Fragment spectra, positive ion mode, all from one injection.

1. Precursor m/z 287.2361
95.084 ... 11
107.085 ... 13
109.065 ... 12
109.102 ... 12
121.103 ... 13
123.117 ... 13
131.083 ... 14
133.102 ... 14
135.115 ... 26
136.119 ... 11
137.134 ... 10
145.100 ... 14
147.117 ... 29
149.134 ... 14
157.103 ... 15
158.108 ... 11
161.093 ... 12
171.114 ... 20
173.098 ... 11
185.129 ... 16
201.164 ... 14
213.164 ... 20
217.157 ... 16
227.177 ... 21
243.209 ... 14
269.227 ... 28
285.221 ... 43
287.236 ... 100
Peaks explained: 269.227 C20H29+, 227.177 C17H23+, 217.157 C15H21O+, 213.164 C16H21+, 147.117 C11H15+, 135.115 C10H15+. Composition C20H31O+; not identified further. Confidence 0.98. RT 1136 s.

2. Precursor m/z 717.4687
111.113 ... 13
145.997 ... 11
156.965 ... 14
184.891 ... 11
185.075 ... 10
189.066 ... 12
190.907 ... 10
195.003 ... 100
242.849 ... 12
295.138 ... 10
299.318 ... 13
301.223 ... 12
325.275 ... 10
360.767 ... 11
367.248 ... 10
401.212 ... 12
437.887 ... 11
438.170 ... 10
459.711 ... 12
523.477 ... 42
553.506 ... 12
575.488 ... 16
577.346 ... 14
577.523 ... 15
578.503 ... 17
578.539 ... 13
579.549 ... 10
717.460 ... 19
Ion formula probably C36H71NaO10P+. RT 1153 s.

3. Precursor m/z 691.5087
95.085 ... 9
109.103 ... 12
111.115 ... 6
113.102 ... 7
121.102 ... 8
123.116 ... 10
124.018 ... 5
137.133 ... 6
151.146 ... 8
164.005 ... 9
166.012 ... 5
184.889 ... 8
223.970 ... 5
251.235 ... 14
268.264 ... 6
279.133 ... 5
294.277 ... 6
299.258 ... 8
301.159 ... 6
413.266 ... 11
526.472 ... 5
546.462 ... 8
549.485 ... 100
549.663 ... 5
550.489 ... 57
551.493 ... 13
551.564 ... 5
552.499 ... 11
Precursor loses C2H8NO4P to 550.489. Fragments with one fitting formula: 137.133 C10H17+, 121.102 C9H13+, 111.115 C8H15+, 109.103 C8H13+. RT 424 s.

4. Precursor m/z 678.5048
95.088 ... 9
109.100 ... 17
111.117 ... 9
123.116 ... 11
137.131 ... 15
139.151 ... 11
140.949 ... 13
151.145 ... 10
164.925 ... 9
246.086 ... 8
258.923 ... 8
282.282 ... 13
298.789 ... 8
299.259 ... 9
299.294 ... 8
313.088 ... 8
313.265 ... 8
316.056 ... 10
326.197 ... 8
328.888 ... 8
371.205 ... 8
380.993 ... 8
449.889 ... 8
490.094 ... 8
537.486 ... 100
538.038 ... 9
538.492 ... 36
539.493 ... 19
Ion C36H73NO8P+, likely [M+H]+ of C36H72NO8P; structure open. Class: Glycerophospholipids. Confidence 0.86. RT 1099 s.

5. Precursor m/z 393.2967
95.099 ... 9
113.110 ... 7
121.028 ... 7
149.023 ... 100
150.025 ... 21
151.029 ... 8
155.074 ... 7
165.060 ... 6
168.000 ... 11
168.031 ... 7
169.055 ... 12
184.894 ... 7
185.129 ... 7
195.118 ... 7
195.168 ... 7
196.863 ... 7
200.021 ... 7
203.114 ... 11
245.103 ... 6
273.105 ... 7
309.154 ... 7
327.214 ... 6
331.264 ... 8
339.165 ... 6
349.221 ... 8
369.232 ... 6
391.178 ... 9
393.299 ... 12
Ion formula probably C22H42NaO4+. This scan alone may not settle the call. RT 423 s.

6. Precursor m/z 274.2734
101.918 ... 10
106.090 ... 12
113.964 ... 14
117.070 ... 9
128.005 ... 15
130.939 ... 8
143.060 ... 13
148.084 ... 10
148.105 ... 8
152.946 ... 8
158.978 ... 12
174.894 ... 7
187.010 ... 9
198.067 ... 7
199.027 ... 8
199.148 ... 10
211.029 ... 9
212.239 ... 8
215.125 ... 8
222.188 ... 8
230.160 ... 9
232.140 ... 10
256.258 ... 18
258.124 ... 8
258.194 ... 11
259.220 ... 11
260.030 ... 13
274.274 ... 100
Ion formula probably C16H36NO2+. Much of the strong signal is not assigned to this ion. RT 1078 s.

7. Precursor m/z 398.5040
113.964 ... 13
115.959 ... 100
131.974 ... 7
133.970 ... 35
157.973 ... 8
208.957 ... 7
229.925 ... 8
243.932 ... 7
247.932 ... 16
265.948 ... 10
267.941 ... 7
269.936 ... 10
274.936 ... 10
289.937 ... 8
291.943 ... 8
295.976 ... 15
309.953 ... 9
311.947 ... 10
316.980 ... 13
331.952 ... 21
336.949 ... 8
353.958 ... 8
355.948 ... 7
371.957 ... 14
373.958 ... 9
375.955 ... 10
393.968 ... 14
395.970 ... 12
Reads as inorganic or metal-containing ion. Confidence 0.80. RT 530 s.

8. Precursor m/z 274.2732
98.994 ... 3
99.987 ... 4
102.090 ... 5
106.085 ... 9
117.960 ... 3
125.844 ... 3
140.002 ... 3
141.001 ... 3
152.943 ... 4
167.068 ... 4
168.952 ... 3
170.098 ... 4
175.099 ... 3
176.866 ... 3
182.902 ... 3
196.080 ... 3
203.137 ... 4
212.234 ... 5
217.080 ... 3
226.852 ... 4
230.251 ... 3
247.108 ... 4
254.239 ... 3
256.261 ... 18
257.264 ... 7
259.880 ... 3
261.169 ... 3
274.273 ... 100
Ion formula probably C16H36NO2+. RT 839 s.

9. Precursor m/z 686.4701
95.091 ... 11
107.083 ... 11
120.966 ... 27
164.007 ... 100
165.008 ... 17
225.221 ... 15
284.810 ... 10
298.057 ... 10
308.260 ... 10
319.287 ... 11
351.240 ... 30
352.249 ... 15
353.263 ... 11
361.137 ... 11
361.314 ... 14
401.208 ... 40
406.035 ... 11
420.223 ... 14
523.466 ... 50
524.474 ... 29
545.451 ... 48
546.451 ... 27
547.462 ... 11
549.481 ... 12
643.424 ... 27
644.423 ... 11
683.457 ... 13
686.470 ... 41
Fragment formulas: 401.208 C18H35NaO6P+, 164.007 C2H8NNaO4P+. Probably PE 30:0, C35H70NO8P, as [M+Na]+. Confidence 0.74. RT 411 s.

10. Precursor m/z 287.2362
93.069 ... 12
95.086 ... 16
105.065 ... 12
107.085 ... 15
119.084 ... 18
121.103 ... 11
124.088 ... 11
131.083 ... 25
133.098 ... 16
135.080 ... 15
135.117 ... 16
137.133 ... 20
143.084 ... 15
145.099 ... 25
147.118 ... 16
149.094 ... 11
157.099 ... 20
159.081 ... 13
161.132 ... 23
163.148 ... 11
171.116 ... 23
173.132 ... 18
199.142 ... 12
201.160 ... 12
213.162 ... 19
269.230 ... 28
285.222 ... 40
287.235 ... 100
Composition C20H31O+; not identified further. Confidence 0.99. RT 656 s.

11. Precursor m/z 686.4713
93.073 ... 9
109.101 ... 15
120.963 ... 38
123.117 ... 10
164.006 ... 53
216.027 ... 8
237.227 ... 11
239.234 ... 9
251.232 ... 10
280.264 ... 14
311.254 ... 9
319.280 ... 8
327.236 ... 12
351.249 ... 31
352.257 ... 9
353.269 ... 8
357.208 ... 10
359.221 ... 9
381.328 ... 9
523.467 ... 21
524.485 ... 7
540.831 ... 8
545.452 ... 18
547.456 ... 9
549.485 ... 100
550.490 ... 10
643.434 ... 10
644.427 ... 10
Tentatively the lipid PE 30:0 (C35H70NO8P, [M+Na]+). Confidence 0.57. RT 651 s.

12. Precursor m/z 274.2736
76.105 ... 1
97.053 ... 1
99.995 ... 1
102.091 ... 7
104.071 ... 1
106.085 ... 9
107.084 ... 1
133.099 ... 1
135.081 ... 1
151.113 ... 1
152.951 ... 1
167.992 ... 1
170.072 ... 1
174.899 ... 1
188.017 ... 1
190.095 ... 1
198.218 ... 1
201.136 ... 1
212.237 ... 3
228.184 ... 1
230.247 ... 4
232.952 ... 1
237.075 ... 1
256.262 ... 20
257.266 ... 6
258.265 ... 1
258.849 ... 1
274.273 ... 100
[M+H]+ of C16H35NO2; a weak lead is Lauryldiethanolamine, CCCCCCCCCCCCN(CCO)CCO or something close to it. Confidence 0.65. RT 121 s.
Chance of each structure: Lauryldiethanolamine, CCCCCCCCCCCCN(CCO)CCO as [M+H]+ (0.33) | Palmitic acid, CCCCCCCCCCCCCCCC(=O)O as [M+NH4]+ (0.03) | not listed (0.64)

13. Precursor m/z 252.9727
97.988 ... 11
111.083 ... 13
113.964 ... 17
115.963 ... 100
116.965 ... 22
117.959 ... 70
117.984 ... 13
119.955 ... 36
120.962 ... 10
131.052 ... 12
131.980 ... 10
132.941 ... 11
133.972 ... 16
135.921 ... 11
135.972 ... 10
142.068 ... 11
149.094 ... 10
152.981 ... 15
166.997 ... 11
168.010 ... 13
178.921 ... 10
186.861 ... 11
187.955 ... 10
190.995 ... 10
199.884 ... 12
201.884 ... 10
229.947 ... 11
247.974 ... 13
Reads as inorganic or metal-containing ion. This scan alone may not settle the call. Confidence 0.78. RT 959 s.

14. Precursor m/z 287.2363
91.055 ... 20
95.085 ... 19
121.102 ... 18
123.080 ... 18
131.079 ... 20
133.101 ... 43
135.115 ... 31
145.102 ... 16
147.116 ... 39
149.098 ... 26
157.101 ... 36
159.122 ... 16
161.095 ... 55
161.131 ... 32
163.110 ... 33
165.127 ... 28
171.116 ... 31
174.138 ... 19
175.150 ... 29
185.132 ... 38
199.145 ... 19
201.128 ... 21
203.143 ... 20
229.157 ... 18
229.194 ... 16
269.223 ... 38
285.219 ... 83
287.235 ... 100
Composition C20H31O+; not identified further. Confidence 0.91. RT 414 s.

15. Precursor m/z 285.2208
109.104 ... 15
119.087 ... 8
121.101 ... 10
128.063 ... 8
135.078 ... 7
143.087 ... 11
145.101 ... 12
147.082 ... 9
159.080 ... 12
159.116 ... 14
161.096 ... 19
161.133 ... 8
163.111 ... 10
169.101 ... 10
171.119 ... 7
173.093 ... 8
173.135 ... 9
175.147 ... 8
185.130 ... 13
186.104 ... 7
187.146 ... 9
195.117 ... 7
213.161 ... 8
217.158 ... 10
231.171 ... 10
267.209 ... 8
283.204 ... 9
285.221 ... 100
Main product ions: 185.130 C14H17+, 161.096 C11H13O+, 159.116 C12H15+, 145.101 C11H13+. Ion formula probably C20H29O+. Confidence 0.81. RT 174 s.

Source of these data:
Mass spectrometer: maXis
Run details: run type: blank
Project: Cave Bacteria Metabolic Profiling
